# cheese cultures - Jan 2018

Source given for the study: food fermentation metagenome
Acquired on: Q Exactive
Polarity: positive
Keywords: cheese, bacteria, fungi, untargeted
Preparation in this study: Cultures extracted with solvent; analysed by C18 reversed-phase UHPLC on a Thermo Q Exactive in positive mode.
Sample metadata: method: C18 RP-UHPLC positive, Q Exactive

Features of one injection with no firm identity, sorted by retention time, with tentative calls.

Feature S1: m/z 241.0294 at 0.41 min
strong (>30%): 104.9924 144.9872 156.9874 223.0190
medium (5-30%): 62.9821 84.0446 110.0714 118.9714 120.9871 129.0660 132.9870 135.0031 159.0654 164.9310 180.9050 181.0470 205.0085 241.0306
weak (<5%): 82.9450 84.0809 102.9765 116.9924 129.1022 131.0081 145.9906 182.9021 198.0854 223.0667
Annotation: Neutral losses: H2O to 223.0190. By mass alone: 84.0446 C4H6NO+.

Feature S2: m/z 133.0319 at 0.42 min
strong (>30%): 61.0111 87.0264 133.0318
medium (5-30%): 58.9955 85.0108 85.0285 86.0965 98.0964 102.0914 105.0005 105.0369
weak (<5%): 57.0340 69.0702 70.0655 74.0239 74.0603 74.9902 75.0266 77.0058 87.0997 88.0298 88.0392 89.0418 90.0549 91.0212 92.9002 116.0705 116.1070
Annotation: Neutral losses: CH2O2 to 87.0264, CH4S to 85.0285. By mass alone: 85.0285 C4H5O2+.

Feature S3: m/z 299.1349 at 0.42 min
strong (>30%): 84.0445 [C4H6NO+] 101.0710 [C4H9N2O+] 171.0765 [C7H11N2O3+]
medium (5-30%): 129.0659 [C5H9N2O2+] 143.0816 [C6H11N2O2+] 240.0981 [C10H14N3O4+ loss of C2H5NO] 241.0297
weak (<5%): 56.0500 60.0448 [C2H6NO+] 62.9822 80.9482 83.0605 85.0478 126.0550 130.0502 136.0618 144.9872 [C3HN2O5+] 153.0660 154.0498 155.0817 156.9874 164.9301 172.0796 180.9045 223.0188 236.0877 263.0137 281.1125
Annotation: Ion C12H19N4O5+, likely [M+H]+ of C12H18N4O5; structure open. Class: Carboxylic acids and derivatives. Confidence 0.72.
Chance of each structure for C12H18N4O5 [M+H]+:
- CC(=O)NC(CCC(N)=O)C(=O)NC1CCC(=O)NC1=O (in silico): 0.16
- CC(=O)NC(CCC(N)=O)C(=O)NC(=O)C1CCC(=O)N1 (in silico): 0.03
- other: 0.81

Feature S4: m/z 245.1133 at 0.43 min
strong (>30%): 70.0655 [C4H8N+]
medium (5-30%): 84.0809 [C5H10N+] 116.0706 [C5H10NO2+] 186.9119 205.0685 226.1187 227.1024 [C10H15N2O4+ loss of H2O] 245.1131 [C10H17N2O5+ precursor]
weak (<5%): 71.0687 83.0605 84.0445 [C4H6NO+] 129.0657 129.1022 147.1128 148.0605 181.0972 204.9227 227.1227 228.1056
Annotation: Tentatively Prolylglutamic acid, O=C(O)CCC(NC(=O)C1CCCN1)C(=O)O or a related isomer (C10H16N2O5, [M+H]+). Class: Carboxylic acids and derivatives. Confidence 0.62.
Chance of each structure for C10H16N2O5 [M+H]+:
- Prolylglutamic acid, O=C(O)CCC(NC(=O)C1CCCN1)C(=O)O: 0.62
- other: 0.38

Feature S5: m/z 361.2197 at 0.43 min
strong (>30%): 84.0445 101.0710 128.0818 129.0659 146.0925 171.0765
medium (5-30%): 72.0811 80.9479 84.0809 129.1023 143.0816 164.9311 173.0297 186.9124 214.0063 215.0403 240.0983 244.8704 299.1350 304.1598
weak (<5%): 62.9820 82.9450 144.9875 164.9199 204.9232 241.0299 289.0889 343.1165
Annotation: By mass alone: 171.0765 C7H11N2O3+, 146.0925 C5H12N3O2+, 143.0816 C6H11N2O2+, 129.1023 C6H13N2O+, 129.0659 C5H9N2O2+, 128.0818 C5H10N3O+, 101.0710 C4H9N2O+, 84.0809 C5H10N+, 84.0445 C4H6NO+, 72.0811 C4H10N+. Often a marker: 84.0445 (glutamate or glutamine fragment); isomers are possible. Ranked ion formulas (unconfirmed): C14H29N6O5+ (64% of fragment height).

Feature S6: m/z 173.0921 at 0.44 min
strong (>30%): 116.0707 [C5H10NO2+ loss of C2H3NO]
medium (5-30%): 70.0655 [C4H8N+] 127.0867 [C6H11N2O+ loss of CH2O2] 173.0922 [C7H13N2O3+ precursor]
weak (<5%): 59.0497 84.0446 84.0810 98.0965 114.0551 [C5H8NO2+ loss of C2H5NO] 114.0914 116.1071 117.0741 149.9404 155.0816 156.1385
Annotation: Likely Glycyl-L-proline, NCC(=O)N1CCCC1C(=O)O or a close isomer (C7H12N2O3, [M+H]+). Class: Carboxylic acids and derivatives. Confidence 0.89.
Chance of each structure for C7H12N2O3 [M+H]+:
- Glycyl-L-proline, NCC(=O)N1CCCC1C(=O)O: 0.89
- other: 0.11

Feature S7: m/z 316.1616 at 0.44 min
strong (>30%): 84.0445 [C4H6NO+] 101.0710 [C4H9N2O+] 128.0818 [C5H10N3O+] 129.0658 [C5H9N2O2+] 146.0924 [C5H12N3O2+] 171.0764 [C7H11N2O3+]
medium (5-30%): 60.0448 [C2H6NO+] 143.0815 [C6H11N2O2+] 240.0979 [C10H14N3O4+ loss of C2H8N2O]
weak (<5%): 70.0654 [C4H8N+] 80.9480 82.9450 83.0605 84.0808 85.0477 110.0713 [C5H8N3+] 126.0550 129.1018 130.0501 130.0694 154.0499 154.9693 156.0767 172.0801 212.9724 245.1134 280.9619 299.1339
Annotation: Tentatively N2-Acetyl-glutaminyl-glutamamide, CC(=O)NC(CCC(N)=O)C(=O)NC(CCC(N)=O)C(N)=O or a related isomer (C12H21N5O5, [M+H]+). Confidence 0.58.
Chance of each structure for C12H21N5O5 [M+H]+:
- N2-Acetyl-glutaminyl-glutamamide, CC(=O)NC(CCC(N)=O)C(=O)NC(CCC(N)=O)C(N)=O: 0.58
- other: 0.42

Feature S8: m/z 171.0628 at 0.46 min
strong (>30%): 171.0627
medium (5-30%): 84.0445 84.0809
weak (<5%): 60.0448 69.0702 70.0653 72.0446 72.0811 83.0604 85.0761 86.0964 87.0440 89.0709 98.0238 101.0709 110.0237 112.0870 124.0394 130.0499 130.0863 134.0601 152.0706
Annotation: By mass alone: 130.0499 C5H8NO3+, 124.0394 C6H6NO2+, 110.0237 C5H4NO2+, 101.0709 C4H9N2O+, 98.0238 C4H4NO2+, 89.0709 C3H9N2O+, 87.0440 C4H7O2+, 69.0702 C5H9+, 60.0448 C2H6NO+.
